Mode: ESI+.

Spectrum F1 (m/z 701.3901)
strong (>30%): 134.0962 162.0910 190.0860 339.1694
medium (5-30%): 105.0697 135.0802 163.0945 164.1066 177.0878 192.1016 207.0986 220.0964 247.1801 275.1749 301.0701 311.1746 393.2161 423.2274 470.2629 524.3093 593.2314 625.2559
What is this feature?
Low-mass fragments fit 164.1066 C10H14NO+, 135.0802 C9H11O+, 134.0962 C9H12N+, 105.0697 C8H9+. Formula: undetermined. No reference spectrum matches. Observed at 5.8 min.

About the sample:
Sample origin: Alternaria
Mass spectrometer: Q Exactive
Study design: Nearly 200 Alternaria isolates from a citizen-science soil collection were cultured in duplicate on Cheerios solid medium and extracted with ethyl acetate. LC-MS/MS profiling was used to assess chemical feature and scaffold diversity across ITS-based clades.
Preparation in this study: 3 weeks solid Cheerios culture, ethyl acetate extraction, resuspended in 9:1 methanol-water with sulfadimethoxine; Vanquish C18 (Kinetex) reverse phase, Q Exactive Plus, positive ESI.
Material: fungal culture extract
Extract: ethyl acetate
Time: 3 weeks
Method: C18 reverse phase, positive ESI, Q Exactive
Study: Chemical and Genetic Fungal Diversity
